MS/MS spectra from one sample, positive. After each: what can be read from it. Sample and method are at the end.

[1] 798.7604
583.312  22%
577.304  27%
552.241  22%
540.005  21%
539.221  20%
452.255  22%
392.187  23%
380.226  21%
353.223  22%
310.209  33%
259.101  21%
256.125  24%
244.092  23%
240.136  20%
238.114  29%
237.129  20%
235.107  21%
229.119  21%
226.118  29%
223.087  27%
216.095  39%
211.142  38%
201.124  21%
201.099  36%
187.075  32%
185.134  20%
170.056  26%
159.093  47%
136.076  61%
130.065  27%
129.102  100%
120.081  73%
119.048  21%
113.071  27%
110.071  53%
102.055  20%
Low-mass fragments fit 130.065 C9H8N+, 120.081 C8H10N+, 113.071 C5H9N2O+, 102.055 C4H8NO2+. Commonly read as 130.065 (indole methylene), 120.081 (phenylalanine immonium), though other structures fit. Eluted at 7.4 min.

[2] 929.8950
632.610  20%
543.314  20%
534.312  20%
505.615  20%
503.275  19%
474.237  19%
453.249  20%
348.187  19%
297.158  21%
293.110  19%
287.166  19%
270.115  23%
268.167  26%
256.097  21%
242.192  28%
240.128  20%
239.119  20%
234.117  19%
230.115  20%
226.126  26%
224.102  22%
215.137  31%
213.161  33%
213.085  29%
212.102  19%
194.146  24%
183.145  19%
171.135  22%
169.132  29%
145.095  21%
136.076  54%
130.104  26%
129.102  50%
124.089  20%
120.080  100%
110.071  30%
Low-mass fragments fit 145.095 C6H13N2O2+, 120.080 C8H10N+. Commonly read as 120.080 (phenylalanine immonium), though other structures fit. Eluted at 7.6 min.

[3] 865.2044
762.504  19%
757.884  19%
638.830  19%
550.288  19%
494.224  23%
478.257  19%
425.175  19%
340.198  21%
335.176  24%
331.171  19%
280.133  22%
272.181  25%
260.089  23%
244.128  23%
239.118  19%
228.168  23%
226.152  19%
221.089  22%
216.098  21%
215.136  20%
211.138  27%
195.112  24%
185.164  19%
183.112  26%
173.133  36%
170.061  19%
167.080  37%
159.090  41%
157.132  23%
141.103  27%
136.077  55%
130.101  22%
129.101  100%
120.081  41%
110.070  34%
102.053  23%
Low-mass fragments fit 173.133 C13H17+, 120.081 C8H10N+. Commonly read as 120.081 (phenylalanine immonium), though other structures fit. Eluted at 7.6 min.

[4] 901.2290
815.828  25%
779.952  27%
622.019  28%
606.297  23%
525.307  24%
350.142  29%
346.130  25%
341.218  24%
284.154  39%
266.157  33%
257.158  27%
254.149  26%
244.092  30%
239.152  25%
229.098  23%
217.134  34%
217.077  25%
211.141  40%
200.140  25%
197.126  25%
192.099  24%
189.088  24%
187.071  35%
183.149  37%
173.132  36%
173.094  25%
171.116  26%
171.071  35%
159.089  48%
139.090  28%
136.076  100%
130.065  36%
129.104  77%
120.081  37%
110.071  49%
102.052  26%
Low-mass fragments fit 173.132 C13H17+, 130.065 C9H8N+, 120.081 C8H10N+. Commonly read as 130.065 (indole methylene), 120.081 (phenylalanine immonium), though other structures fit. Eluted at 7.4 min.

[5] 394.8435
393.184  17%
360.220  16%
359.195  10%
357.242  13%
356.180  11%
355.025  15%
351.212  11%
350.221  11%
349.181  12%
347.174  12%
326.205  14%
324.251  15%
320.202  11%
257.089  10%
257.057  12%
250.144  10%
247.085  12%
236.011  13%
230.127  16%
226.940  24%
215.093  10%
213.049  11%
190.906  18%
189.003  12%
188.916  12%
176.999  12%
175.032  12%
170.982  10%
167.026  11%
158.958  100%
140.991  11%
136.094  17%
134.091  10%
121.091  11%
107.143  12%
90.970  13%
Best ion formula, uncertain: C12H5BrKO4S2+. Some main peaks are unassigned, so the spectrum may be mixed. Eluted at 15.6 min.

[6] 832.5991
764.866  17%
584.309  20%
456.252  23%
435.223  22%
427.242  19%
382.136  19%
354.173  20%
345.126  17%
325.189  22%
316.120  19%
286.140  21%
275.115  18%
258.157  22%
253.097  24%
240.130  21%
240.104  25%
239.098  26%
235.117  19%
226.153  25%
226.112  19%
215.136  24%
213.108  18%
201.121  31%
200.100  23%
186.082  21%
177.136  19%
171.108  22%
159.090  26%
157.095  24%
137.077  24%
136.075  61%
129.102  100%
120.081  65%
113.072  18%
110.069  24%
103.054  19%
Low-mass fragments fit 120.081 C8H10N+, 113.072 C5H9N2O+, 103.054 C8H7+. Commonly read as 120.081 (phenylalanine immonium), though other structures fit. Eluted at 7.7 min.

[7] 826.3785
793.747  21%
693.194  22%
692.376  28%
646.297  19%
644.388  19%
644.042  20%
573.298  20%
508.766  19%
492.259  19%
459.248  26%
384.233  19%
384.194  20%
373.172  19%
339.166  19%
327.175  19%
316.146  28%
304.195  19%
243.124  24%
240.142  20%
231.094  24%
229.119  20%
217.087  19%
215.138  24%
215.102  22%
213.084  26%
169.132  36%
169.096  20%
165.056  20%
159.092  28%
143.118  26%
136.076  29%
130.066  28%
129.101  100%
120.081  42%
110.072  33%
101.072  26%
Low-mass fragments fit 130.066 C9H8N+, 120.081 C8H10N+, 101.072 C4H9N2O+. Commonly read as 130.066 (indole methylene), 120.081 (phenylalanine immonium), though other structures fit. Eluted at 7.9 min.

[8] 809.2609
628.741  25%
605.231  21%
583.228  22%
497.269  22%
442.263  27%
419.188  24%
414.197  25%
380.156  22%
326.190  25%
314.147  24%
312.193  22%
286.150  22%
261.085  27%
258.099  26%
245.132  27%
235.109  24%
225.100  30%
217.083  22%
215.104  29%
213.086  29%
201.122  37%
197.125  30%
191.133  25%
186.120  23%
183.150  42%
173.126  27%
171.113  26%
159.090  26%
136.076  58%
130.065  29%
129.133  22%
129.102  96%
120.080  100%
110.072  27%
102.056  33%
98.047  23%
Low-mass fragments fit 130.065 C9H8N+, 120.080 C8H10N+. Commonly read as 130.065 (indole methylene), 120.080 (phenylalanine immonium), though other structures fit. Eluted at 7.4 min.

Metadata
Organism or sample type: Homo sapiens
Acquired on: maXis
Method: aqueous extract, maXis
Material: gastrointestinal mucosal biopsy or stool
Data set: Human dataset
